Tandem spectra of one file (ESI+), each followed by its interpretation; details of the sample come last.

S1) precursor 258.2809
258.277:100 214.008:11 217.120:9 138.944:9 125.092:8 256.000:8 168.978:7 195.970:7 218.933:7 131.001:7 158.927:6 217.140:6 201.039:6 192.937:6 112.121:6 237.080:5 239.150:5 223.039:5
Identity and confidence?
Ion formula probably C16H36NO+. A better scan would help confirm this. Retention 8.1 min.

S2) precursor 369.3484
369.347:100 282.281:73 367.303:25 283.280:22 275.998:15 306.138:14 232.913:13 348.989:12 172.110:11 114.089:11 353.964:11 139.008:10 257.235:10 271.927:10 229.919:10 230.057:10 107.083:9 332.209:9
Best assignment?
Ion formula probably C22H45N2O2+. A better scan would help confirm this. Retention 9.1 min.

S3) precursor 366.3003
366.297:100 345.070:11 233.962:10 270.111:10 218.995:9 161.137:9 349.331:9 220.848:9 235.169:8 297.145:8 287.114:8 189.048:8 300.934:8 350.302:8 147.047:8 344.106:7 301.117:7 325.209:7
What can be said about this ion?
The ion is C20H41NNaO3+. Another ion of the same compound would help confirm this. Retention 8.7 min.

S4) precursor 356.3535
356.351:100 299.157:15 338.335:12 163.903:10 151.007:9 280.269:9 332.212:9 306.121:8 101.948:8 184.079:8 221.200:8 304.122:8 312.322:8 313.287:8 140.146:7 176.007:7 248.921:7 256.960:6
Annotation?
Ion formula probably C22H46NO2+. A better scan would help confirm this. Retention 9.4 min.

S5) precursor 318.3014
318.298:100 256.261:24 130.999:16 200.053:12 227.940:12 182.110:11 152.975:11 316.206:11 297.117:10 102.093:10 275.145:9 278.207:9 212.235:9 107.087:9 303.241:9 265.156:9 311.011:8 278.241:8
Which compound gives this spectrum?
Ion formula probably C18H40NO3+. Retention 7.1 min.

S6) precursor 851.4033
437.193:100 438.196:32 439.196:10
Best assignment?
Ion formula probably C48H60NaO12+. Retention 8.0 min.

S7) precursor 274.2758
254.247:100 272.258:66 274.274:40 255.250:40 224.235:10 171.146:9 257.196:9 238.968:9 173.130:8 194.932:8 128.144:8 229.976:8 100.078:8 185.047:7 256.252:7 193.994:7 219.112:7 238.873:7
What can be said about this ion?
Ion formula probably C16H36NO2+. Retention 7.3 min.

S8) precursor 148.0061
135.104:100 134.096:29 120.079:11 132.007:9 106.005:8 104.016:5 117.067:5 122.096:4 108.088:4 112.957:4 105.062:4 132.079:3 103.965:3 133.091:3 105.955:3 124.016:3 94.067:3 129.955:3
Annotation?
Ion formula probably C2H7NNaO3S+. Much of the strong signal is not assigned to this ion. Retention 6.9 min.

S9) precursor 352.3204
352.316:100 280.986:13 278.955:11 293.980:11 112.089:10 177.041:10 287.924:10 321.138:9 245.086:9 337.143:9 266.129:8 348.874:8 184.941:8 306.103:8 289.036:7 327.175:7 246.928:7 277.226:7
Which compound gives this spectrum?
Ion formula probably C20H43NNaO2+. Another ion of the same compound would help confirm this. Retention 9.1 min.

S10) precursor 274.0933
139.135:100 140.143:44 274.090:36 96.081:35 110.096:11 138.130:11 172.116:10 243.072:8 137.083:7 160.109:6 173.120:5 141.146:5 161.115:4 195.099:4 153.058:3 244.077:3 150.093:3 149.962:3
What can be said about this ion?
Tentative formulas, best first: C12H20NO2S2+ (69% of fragment height). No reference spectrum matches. Retention 8.2 min.

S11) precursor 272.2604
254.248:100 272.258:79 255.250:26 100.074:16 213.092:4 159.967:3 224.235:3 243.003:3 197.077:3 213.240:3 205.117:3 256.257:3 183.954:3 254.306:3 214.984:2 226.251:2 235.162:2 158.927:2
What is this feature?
Likely formula C16H33NO2 ([M+H]+, ion C16H34NO2+). A better scan would help confirm this. Retention 7.3 min.
Annotated peaks: 272.258: C16H34NO2+ (precursor); 254.248: C16H32NO+ (loss of H2O); 100.074: C5H10NO+

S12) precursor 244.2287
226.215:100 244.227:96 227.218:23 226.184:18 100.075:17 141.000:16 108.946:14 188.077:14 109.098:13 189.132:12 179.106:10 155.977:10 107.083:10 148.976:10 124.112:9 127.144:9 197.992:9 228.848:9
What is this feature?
Likely formula C14H29NO2 ([M+H]+, ion C14H30NO2+). Retention 6.1 min.
Annotated peaks: 244.227: C14H30NO2+ (precursor); 226.215: C14H28NO+ (loss of H2O); 124.112: C8H14N+; 100.075: C5H10NO+

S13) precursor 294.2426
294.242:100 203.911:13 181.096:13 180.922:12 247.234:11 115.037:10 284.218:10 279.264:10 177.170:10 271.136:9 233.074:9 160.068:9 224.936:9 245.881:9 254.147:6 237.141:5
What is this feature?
The ion is C16H33NNaO2+. Another ion of the same compound would help confirm this. Retention 9.4 min.

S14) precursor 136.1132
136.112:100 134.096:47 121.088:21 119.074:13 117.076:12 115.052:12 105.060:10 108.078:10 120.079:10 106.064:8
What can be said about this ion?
Ion formula probably C9H14N+. Retention 8.3 min.

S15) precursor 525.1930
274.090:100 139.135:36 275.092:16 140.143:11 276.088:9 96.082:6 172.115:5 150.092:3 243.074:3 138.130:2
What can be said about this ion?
Small ions: 140.143 C9H18N+, 96.082 C6H10N+. No formula scored well. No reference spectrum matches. Retention 8.2 min.

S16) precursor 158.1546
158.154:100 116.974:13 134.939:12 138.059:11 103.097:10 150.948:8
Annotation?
Ion formula probably C9H20NO+. A better scan would help confirm this. Retention 6.3 min.

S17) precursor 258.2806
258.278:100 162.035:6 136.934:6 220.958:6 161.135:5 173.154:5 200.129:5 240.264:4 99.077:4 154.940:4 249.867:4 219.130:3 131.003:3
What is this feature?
Ion formula probably C16H36NO+. A better scan would help confirm this. Retention 9.4 min.

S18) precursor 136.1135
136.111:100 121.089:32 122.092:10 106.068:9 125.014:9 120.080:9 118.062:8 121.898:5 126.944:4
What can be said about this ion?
The ion is C9H14N+. Retention 8.8 min.

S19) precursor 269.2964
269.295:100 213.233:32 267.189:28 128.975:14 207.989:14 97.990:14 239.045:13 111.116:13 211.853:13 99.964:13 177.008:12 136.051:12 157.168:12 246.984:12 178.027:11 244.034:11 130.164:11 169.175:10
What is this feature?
Precursor loses C4H8 to 213.233. Small ions: 111.116 C8H15+. No formula scored well. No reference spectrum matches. Retention 7.5 min.

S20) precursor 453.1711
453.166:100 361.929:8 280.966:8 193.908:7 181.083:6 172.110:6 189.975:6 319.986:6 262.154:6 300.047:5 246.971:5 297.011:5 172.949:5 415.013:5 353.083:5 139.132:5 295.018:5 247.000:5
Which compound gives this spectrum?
Ion formula probably C24H30KO6+. Another ion of the same compound would help confirm this. Retention 8.0 min.

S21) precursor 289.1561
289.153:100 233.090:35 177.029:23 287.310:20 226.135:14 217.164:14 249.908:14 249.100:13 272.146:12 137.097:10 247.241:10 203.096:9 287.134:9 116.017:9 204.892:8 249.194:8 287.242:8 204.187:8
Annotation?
Ion formula probably C12H27NaO4P+. A better scan would help confirm this. Retention 8.9 min.

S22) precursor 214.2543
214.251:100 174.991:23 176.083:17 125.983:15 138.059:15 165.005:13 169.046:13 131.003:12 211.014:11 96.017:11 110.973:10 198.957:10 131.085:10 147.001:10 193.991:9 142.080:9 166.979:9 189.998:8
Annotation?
Ion formula probably C14H32N+. Much of the strong signal is not assigned to this ion. Retention 8.2 min.

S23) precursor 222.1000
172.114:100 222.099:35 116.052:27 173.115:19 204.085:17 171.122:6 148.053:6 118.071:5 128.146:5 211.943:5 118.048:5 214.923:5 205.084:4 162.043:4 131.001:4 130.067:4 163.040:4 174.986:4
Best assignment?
Ion formula probably C9H20NOS2+. A better scan would help confirm this. Retention 8.9 min.
Ranked candidates for C9H19NOS2 [M+H]+: 0.34 hydroxy N,N-dibutylcarbamodithioate, CCCCN(CCCC)C(=S)SO; 0.66 something else
Annotated peaks: 222.099: C9H20NOS2+ (precursor); 204.085: C9H18NS2+ (loss of H2O); 172.114: C9H18NS+ (loss of H2OS); 130.067: C6H12NS+ (loss of C3H8OS); 116.052: C5H10NS+

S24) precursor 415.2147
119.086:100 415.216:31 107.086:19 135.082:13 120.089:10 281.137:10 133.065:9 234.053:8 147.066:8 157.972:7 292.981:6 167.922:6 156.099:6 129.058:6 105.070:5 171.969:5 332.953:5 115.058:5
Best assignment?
Likely formula C24H30O6 ([M+H]+, ion C24H31O6+). Retention 8.0 min.
Annotated peaks: 281.137: C15H21O5+; 147.066: C6H11O4+; 135.082: C9H11O+; 133.065: C9H9O+; 119.086: C9H11+; 107.086: C8H11+; 105.070: C8H9+

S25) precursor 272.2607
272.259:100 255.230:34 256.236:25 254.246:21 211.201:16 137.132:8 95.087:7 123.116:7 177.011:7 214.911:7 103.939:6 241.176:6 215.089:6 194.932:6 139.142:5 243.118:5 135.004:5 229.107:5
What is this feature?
Likely formula C16H33NO2 ([M+H]+, ion C16H34NO2+). Retention 9.5 min.
Annotated peaks: 272.259: C16H34NO2+ (precursor); 255.230: C16H31O2+ (loss of NH3); 254.246: C16H32NO+ (loss of H2O); 137.132: C10H17+; 123.116: C9H15+

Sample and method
Source given for the study: mixed oral bacterial isolates
MS platform: maXis
Material: biofilm extract
Study: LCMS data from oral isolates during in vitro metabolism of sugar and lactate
